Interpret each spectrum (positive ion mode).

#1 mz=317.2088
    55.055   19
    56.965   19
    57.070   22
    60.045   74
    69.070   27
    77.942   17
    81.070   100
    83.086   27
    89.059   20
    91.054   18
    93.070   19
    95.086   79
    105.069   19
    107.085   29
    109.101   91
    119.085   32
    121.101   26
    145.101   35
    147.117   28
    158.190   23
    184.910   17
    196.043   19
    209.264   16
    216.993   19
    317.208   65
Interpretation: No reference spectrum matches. No confident formula. Fragments with one fitting formula: 119.085 C9H11+, 109.101 C8H13+, 107.085 C8H11+, 105.069 C8H9+, 95.086 C7H11+, 93.070 C7H9+, 91.054 C7H7+, 89.059 C4H9O2+, 83.086 C6H11+, 81.070 C6H9+, 69.070 C5H9+, 60.045 C2H6NO+, 57.070 C4H9+, 55.055 C4H7+. Eluted at 6.9 min.

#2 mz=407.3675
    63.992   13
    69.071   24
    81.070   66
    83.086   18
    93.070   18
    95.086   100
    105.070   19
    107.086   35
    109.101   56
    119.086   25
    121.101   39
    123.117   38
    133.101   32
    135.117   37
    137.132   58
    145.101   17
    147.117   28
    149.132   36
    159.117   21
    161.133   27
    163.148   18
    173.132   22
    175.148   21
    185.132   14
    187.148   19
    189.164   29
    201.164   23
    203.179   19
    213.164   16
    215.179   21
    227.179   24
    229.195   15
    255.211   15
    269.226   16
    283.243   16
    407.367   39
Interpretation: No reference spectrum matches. No confident formula. Fragments with one fitting formula: 173.132 C13H17+, 163.148 C12H19+, 161.133 C12H17+, 159.117 C12H15+, 149.132 C11H17+, 137.132 C10H17+, 119.086 C9H11+, 109.101 C8H13+, 107.086 C8H11+, 105.070 C8H9+, 95.086 C7H11+, 93.070 C7H9+, 83.086 C6H11+, 81.070 C6H9+, 69.071 C5H9+. Eluted at 6.9 min.

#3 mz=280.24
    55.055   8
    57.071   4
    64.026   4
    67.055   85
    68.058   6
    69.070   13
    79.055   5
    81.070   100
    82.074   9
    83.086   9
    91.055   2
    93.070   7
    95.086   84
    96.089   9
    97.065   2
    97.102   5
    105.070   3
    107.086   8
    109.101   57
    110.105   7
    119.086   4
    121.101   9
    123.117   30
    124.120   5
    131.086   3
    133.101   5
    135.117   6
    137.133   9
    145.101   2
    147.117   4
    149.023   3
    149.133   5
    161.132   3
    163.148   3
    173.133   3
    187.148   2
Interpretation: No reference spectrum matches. No confident formula. Fragments with one fitting formula: 137.133 C10H17+, 109.101 C8H13+, 107.086 C8H11+, 95.086 C7H11+, 93.070 C7H9+, 83.086 C6H11+, 81.070 C6H9+, 69.070 C5H9+, 67.055 C5H7+. Eluted at 7.0 min.

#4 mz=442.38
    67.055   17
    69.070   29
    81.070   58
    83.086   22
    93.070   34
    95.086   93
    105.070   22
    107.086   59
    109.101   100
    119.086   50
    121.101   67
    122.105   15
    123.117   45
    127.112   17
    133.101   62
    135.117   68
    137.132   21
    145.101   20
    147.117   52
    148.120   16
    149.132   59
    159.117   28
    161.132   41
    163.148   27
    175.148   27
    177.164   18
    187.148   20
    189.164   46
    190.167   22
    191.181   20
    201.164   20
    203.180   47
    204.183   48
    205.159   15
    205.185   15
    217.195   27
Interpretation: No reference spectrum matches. No confident formula. Fragments with one fitting formula: 163.148 C12H19+, 161.132 C12H17+, 159.117 C12H15+, 149.132 C11H17+, 137.132 C10H17+, 127.112 C8H15O+, 119.086 C9H11+, 109.101 C8H13+, 107.086 C8H11+, 105.070 C8H9+, 95.086 C7H11+, 93.070 C7H9+, 83.086 C6H11+, 81.070 C6H9+, 69.070 C5H9+, 67.055 C5H7+. Eluted at 7.0 min.

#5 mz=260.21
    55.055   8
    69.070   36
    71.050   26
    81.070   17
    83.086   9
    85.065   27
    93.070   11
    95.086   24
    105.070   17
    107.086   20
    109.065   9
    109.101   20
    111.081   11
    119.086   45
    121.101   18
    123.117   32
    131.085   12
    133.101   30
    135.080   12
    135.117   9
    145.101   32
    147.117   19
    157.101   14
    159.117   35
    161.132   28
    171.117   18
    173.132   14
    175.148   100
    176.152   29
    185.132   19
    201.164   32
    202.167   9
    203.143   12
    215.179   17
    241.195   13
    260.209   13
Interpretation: Tentative composition C18H27O+. The selected precursor is its M+1 isotope peak. Eluted at 7.0 min.

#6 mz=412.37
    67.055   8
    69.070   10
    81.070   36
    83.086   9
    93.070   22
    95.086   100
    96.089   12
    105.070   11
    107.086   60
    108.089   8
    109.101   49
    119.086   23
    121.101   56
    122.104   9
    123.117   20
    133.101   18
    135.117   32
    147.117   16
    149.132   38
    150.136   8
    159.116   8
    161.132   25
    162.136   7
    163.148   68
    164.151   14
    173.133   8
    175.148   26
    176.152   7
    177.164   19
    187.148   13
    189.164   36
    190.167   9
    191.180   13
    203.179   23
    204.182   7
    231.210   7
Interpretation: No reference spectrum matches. No confident formula. Fragments with one fitting formula: 173.133 C13H17+, 163.148 C12H19+, 161.132 C12H17+, 159.116 C12H15+, 149.132 C11H17+, 119.086 C9H11+, 109.101 C8H13+, 107.086 C8H11+, 105.070 C8H9+, 95.086 C7H11+, 93.070 C7H9+, 83.086 C6H11+, 81.070 C6H9+, 69.070 C5H9+. Eluted at 7.0 min.

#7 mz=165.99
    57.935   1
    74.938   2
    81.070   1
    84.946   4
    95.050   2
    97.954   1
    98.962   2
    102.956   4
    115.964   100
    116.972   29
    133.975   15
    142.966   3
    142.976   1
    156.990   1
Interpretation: Reads as inorganic or metal-containing ion. Eluted at 7.0 min.

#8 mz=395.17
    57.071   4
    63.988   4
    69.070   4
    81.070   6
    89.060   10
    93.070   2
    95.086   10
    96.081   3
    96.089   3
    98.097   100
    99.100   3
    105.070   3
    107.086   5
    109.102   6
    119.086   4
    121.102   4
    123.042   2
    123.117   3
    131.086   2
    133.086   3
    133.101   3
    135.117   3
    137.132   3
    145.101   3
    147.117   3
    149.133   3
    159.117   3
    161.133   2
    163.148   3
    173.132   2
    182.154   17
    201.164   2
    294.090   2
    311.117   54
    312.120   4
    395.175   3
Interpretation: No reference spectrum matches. No confident formula. Fragments with one fitting formula: 109.102 C8H13+, 98.097 C6H12N+, 95.086 C7H11+, 89.060 C4H9O2+, 81.070 C6H9+. Eluted at 7.0 min.

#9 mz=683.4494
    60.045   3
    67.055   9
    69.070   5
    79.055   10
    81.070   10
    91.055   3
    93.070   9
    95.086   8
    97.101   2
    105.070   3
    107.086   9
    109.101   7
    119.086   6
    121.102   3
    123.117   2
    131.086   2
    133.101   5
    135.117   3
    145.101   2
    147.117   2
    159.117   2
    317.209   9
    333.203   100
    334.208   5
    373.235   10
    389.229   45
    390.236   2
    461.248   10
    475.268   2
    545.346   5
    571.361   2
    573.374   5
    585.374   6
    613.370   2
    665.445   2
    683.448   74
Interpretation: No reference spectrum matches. No confident formula. Fragments with one fitting formula: 119.086 C9H11+, 109.101 C8H13+, 107.086 C8H11+, 95.086 C7H11+, 93.070 C7H9+, 81.070 C6H9+, 79.055 C6H7+, 69.070 C5H9+, 67.055 C5H7+. Eluted at 7.0 min.

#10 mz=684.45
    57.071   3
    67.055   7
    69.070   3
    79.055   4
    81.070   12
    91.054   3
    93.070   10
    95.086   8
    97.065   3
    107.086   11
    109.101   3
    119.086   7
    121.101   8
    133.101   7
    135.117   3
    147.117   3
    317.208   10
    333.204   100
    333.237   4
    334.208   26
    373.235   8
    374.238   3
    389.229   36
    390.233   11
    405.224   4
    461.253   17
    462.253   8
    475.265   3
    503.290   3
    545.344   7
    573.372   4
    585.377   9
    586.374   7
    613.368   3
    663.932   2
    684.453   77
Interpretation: Ion C39H64NaO8+, likely [M+Na]+ of C39H64O8; structure open. The selected precursor is its M+1 isotope peak. Eluted at 7.0 min.

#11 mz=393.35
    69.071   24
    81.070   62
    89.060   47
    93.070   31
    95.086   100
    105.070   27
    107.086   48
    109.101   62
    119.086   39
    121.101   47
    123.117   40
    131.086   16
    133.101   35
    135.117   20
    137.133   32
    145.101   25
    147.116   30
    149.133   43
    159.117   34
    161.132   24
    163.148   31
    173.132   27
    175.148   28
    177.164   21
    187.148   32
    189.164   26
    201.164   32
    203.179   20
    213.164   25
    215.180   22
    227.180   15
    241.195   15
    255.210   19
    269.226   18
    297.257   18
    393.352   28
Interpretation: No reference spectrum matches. No confident formula. Fragments with one fitting formula: 173.132 C13H17+, 163.148 C12H19+, 161.132 C12H17+, 159.117 C12H15+, 149.133 C11H17+, 137.133 C10H17+, 131.086 C10H11+, 119.086 C9H11+, 109.101 C8H13+, 107.086 C8H11+, 105.070 C8H9+, 95.086 C7H11+, 93.070 C7H9+, 89.060 C4H9O2+, 81.070 C6H9+, 69.071 C5H9+. Eluted at 7.1 min.

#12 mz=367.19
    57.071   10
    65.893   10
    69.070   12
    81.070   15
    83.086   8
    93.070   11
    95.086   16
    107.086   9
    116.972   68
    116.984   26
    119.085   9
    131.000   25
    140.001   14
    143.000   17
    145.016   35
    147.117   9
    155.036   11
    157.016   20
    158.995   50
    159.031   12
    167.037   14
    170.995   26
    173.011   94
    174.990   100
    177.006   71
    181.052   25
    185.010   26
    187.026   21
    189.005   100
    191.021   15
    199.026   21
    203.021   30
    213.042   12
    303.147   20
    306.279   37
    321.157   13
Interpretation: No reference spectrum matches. No confident formula. Fragments with one fitting formula: 119.085 C9H11+, 107.086 C8H11+, 95.086 C7H11+, 93.070 C7H9+, 83.086 C6H11+, 81.070 C6H9+, 69.070 C5H9+, 57.071 C4H9+. Eluted at 7.1 min.

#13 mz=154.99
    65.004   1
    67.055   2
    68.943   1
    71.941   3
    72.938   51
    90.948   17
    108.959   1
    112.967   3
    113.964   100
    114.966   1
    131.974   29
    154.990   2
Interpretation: Reads as inorganic or metal-containing ion. Eluted at 7.1 min.

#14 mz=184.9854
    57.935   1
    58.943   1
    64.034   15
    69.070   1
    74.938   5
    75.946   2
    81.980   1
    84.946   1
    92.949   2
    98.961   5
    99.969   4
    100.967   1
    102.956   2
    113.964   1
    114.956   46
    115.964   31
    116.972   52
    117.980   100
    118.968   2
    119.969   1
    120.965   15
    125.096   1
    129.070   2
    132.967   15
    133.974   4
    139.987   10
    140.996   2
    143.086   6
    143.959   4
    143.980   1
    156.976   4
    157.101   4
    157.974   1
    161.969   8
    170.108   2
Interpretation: Reads as inorganic or metal-containing ion. Eluted at 7.1 min.

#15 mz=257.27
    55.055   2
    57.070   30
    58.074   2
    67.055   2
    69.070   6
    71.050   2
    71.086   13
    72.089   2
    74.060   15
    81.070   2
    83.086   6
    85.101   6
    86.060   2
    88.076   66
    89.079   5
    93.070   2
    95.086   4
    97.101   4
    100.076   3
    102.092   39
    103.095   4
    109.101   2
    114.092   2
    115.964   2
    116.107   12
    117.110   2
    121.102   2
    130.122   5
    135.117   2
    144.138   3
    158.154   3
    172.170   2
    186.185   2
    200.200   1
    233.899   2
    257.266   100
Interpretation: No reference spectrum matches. No confident formula. Fragments with one fitting formula: 57.070 C4H9+. Eluted at 7.1 min.

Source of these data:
Source: Euphorbiaceae
Mass spectrometer: Q-Exactive Plus
Preparation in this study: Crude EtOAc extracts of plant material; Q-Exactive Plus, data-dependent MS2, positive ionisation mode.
This injection: extract: ethyl acetate; setting: New Caledonia; material: plant crude extract; method: Q-Exactive Plus, ddMS2, positive mode
Data set: New Caledonian Euphorbiaceae part1
Tags: euphorbiaceae, new-caledonia
Repository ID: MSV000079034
